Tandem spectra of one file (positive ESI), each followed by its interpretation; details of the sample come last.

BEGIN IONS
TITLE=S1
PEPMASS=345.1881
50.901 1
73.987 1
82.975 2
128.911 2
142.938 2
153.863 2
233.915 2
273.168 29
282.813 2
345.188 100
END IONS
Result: C15H30NaO7+; most likely C15H30O7 as [M+Na]+. No structure assigned. A better scan would help confirm this. It comes off at 1394 s.
Structure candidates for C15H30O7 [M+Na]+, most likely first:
- CCCCOCCOCCOCCOCCOCCC(=O)O, p=45%
- CC(O)COC(C)COC(C)COC(C)COCCC(=O)O, p=3%
- not listed, p=52%

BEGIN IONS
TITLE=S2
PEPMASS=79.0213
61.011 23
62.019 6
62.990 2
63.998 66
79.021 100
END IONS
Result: Dimethyl sulfoxide, C[S+](C)[O-]; C2H6OS, [M+H]+. No standard was run. It comes off at 1397 s.
Structure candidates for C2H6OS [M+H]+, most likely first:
- Dimethyl sulfoxide, C[S+](C)[O-], p=90%
- not listed, p=10%

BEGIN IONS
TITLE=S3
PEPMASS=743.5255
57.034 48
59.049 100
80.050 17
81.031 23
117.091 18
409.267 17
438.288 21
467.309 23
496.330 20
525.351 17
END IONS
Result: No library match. No confident formula. Low-mass fragments fit 117.091 C6H13O2+, 59.049 C3H7O+, 57.034 C3H5O+. It comes off at 1398 s.

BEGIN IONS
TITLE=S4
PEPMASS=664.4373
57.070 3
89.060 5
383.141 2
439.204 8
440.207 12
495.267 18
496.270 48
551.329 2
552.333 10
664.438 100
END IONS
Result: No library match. No confident formula. Low-mass fragments fit 89.060 C4H9O2+, 57.070 C4H9+. It comes off at 1398 s.

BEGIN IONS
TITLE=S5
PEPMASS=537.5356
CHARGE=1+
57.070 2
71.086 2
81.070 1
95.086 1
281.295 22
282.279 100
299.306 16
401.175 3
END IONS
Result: Likely N-[2-(hexadecanoylamino)ethyl]hexadecanamide, CCCCCCCCCCCCCCCC(=O)NCCNC(=O)CCCCCCCCCCCCCCC or a close isomer (C34H68N2O2, [M+H]+). It comes off at 1402 s.
Structure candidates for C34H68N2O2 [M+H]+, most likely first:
- N-[2-(hexadecanoylamino)ethyl]hexadecanamide, CCCCCCCCCCCCCCCC(=O)NCCNC(=O)CCCCCCCCCCCCCCC, p=73%
- 2-hexyl-N-[2-(2-hexyldecanoylamino)ethyl]decanamide, CCCCCCCCC(CCCCCC)C(=O)NCCNC(=O)C(CCCCCC)CCCCCCCC, p=4%
- not listed, p=23%

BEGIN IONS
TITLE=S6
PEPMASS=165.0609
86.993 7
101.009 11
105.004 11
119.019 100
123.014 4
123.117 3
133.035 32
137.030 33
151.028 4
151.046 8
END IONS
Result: Likely magnesium adduct ion: MgC4H13O5+. It comes off at 1406 s.

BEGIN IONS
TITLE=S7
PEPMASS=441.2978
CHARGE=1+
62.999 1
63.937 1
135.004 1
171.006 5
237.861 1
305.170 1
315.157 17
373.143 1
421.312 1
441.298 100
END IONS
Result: C26H42NaO4+; most likely C26H42O4 as [M+Na]+. No structure assigned. A better scan would help confirm this. It comes off at 1407 s.
Structure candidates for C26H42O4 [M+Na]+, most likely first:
- Diisononyl phthalate, CC(C)CCCCCCOC(=O)c1ccccc1C(=O)OCCCCCCC(C)C, p=48%
- Bis(3,5,5-trimethylhexyl) phthalate, CC(CCOC(=O)c1ccccc1C(=O)OCCC(C)CC(C)(C)C)CC(C)(C)C, p=7%
- not listed, p=45%

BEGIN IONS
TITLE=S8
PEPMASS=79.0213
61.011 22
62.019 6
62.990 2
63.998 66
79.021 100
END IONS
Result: Dimethyl sulfoxide, C[S+](C)[O-]; C2H6OS, [M+H]+. No standard was run. It comes off at 1407 s.
Structure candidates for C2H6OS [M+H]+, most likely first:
- Dimethyl sulfoxide, C[S+](C)[O-], p=90%
- not listed, p=10%

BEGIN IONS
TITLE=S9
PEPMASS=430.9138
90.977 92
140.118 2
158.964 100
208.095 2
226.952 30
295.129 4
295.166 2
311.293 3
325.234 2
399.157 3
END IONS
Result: Likely salt cluster ion: C6H6O12Na7+. It comes off at 1410 s.

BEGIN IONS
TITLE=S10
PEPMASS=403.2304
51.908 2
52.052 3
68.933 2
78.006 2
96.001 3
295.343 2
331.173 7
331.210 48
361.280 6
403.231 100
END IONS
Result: Ion formula probably C18H36NaO8+. Likely class: Carboxylic acids and derivatives. A better scan would help confirm this. It comes off at 1412 s.
Structure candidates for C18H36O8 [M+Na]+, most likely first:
- CCC(C)COCCOCCOCCOCCOCCOCCC(=O)O, p=29%
- CCCCCOCCOCCOCCOCCOCCOCCC(=O)O, p=18%
- not listed, p=53%

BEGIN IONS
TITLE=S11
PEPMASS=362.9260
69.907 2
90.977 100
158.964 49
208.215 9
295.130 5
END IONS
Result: Reads as inorganic or metal-containing ion. It comes off at 1414 s.

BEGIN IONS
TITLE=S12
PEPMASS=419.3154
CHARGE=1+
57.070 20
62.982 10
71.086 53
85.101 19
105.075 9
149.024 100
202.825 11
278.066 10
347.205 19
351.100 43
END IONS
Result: C26H43O4+; most likely C26H42O4 as [M+H]+. No structure assigned. A better scan would help confirm this. It comes off at 1416 s.
Structure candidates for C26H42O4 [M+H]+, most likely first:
- Diisononyl phthalate, CC(C)CCCCCCOC(=O)c1ccccc1C(=O)OCCCCCCC(C)C, p=14%
- Octyl decyl phthalate, CCCCCCCCCCOC(=O)c1ccccc1C(=O)OCCCCCCCC, p=4%
- Maxacalcitol, C=C1C(=CC=C2CCCC3(C)C2CCC3C(C)OCCC(C)(C)O)CC(O)CC1O, p=3%
- bis(2-ethylheptyl) benzene-1,2-dicarboxylate, CCCCCC(CC)COC(=O)c1ccccc1C(=O)OCC(CC)CCCCC, p=3%
- not listed, p=76%

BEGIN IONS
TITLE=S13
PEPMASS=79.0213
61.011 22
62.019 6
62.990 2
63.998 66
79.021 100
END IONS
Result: Dimethyl sulfoxide, C[S+](C)[O-]; C2H6OS, [M+H]+. No standard was run. It comes off at 1418 s.
Structure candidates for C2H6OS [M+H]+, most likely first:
- Dimethyl sulfoxide, C[S+](C)[O-], p=90%
- not listed, p=10%

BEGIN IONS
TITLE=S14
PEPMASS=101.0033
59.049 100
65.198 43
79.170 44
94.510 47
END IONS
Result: Ion formula C2H6NaOS+; adduct and structure open. This ion alone may not settle the call. It comes off at 1419 s.

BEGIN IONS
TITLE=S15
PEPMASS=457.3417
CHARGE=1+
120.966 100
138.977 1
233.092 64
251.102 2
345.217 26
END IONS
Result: [M+Na]+ of C24H51O4P, probably Tris(2-ethylhexyl)phosphate, CCCCC(CC)COP(=O)(OCC(CC)CCCC)OCC(CC)CCCC. It comes off at 1419 s.

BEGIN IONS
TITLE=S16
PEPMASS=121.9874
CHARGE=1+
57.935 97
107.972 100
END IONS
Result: Reads as inorganic or metal-containing ion. It comes off at 1420 s.

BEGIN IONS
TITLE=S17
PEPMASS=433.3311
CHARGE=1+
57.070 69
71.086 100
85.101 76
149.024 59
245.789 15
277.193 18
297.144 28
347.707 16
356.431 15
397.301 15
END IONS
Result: C27H45O4+; most likely C27H44O4 as [M+H]+. No structure assigned. Likely class: Benzene and substituted derivatives. A better scan would help confirm this. It comes off at 1421 s.
Structure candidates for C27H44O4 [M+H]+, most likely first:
- CC(C)CCCCCCCOC(=O)c1ccccc1C(=O)OCCCCCCC(C)C, p=12%
- 2-O-decyl 1-O-nonyl benzene-1,2-dicarboxylate, CCCCCCCCCCOC(=O)c1ccccc1C(=O)OCCCCCCCCC, p=8%
- not listed, p=80%

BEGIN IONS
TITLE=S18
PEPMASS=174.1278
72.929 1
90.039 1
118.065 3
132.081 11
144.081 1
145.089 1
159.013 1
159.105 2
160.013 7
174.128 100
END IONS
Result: [M+H]+ of C12H15N; best candidate, uncertain: 2,2,4-Trimethyl-1,2-dihydroquinoline, CC1=CC(C)(C)Nc2ccccc21. It comes off at 1421 s.
Structure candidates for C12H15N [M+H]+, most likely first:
- 2,2,4-Trimethyl-1,2-dihydroquinoline, CC1=CC(C)(C)Nc2ccccc21, p=67%
- not listed, p=33%

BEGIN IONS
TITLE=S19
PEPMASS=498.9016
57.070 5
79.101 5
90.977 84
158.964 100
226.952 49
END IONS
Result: Likely salt cluster ion: C7H3O10F6Na6+. It comes off at 1422 s.

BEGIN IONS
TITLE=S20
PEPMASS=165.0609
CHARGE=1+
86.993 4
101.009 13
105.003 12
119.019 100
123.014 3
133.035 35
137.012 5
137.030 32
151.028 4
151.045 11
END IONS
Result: Likely magnesium adduct ion: MgC4H13O5+. It comes off at 1427 s.

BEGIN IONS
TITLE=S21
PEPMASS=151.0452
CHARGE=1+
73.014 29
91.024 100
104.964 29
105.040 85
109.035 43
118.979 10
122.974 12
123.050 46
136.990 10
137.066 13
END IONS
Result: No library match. No confident formula. Neutral losses: CO to 123.050, C2H2O to 109.035, CH2O2 to 105.040, C2H4O2 to 91.024. It comes off at 1428 s.

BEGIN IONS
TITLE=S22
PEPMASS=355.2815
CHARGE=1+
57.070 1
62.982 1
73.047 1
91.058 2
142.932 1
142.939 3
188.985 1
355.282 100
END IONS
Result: Ion formula C19H40NaO4+; adduct and structure open. May be an in-source fragment. It comes off at 1429 s.

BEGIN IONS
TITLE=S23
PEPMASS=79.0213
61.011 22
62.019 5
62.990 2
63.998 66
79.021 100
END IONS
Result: Dimethyl sulfoxide, C[S+](C)[O-]; C2H6OS, [M+H]+. No standard was run. It comes off at 1429 s.
Structure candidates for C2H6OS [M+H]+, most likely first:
- Dimethyl sulfoxide, C[S+](C)[O-], p=90%
- not listed, p=10%

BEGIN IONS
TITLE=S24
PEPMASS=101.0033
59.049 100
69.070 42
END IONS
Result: Ion formula C2H6NaOS+; adduct and structure open. This ion alone may not settle the call. It comes off at 1430 s.

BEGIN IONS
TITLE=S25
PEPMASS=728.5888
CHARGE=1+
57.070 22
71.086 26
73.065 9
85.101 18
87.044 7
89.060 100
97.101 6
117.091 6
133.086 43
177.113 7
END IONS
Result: Tentatively CCCCCCCCCCCCCCCCCCOCCOCCOCCOCCOCCOCCOCCOCCOCCOCCO or a related isomer (C38H78O11, [M+NH4]+). Likely class: Organooxygen compounds. It comes off at 1431 s.
Structure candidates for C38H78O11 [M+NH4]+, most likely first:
- CCCCCCCCCCCCCCCCCCOCCOCCOCCOCCOCCOCCOCCOCCOCCOCCO, p=40%
- not listed, p=60%

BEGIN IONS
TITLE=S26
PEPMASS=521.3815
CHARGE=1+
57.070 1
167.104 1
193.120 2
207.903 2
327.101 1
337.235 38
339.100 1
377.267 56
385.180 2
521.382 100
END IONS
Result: C29H54NaO6+; most likely C29H54O6 as [M+Na]+. No structure assigned. It comes off at 1433 s.

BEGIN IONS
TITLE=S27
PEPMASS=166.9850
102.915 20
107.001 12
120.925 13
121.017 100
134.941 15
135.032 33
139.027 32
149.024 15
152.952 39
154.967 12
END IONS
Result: Reads as inorganic or metal-containing ion. A better scan would help confirm this. It comes off at 1435 s.

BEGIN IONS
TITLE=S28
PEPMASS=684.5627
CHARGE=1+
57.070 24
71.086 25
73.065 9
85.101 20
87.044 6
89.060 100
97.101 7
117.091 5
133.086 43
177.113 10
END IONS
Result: Tentatively CCCCCCCCCCCCCCCCCCOCCOCCOCCOCCOCCOCCOCCOCCOCCO or a related isomer (C36H74O10, [M+NH4]+). Likely class: Organooxygen compounds. It comes off at 1435 s.
Structure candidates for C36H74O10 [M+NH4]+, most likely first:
- CCCCCCCCCCCCCCCCCCOCCOCCOCCOCCOCCOCCOCCOCCOCCO, p=39%
- not listed, p=61%

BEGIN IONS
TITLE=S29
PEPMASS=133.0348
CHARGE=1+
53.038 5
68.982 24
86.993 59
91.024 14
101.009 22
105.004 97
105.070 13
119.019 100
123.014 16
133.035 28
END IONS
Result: Likely magnesium adduct ion: MgC3H9O4+. It comes off at 1436 s.

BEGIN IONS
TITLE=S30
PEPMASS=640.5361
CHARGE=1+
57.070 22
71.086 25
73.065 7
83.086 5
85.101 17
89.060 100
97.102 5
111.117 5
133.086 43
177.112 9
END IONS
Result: Tentatively CCCCCCCCCCCCCCCCCCOCCOCCOCCOCCOCCOCCOCCOCCO or a related isomer (C34H70O9, [M+NH4]+). It comes off at 1437 s.
Structure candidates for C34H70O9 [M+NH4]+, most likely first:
- CCCCCCCCCCCCCCCCCCOCCOCCOCCOCCOCCOCCOCCOCCO, p=37%
- not listed, p=63%

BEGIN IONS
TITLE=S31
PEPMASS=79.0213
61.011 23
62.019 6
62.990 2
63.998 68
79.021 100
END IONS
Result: Dimethyl sulfoxide, C[S+](C)[O-]; C2H6OS, [M+H]+. No standard was run. It comes off at 1439 s.
Structure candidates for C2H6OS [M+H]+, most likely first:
- Dimethyl sulfoxide, C[S+](C)[O-], p=90%
- not listed, p=10%

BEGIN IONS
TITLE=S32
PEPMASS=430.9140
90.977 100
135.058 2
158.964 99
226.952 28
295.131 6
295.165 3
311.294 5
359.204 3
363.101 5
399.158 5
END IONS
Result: Likely salt cluster ion: C6H6O12Na7+. It comes off at 1443 s.

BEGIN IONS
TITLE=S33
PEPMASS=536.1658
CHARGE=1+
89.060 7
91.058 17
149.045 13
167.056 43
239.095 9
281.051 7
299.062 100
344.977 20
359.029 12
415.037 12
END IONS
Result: Reads as siloxane background ion. It comes off at 1443 s.

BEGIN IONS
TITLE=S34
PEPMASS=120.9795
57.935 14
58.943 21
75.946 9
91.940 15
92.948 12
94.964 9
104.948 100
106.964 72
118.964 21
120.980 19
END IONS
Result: Reads as inorganic or metal-containing ion. It comes off at 1443 s.

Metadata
MS platform: Q Exactive HF
Study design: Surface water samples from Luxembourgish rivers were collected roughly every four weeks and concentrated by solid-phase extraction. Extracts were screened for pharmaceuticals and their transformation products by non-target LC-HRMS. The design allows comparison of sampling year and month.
Method: LC-HRMS Q Exactive HF, positive mode
Extract: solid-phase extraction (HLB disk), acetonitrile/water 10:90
Material: river surface water
Setting: river, Luxembourg monitoring
Data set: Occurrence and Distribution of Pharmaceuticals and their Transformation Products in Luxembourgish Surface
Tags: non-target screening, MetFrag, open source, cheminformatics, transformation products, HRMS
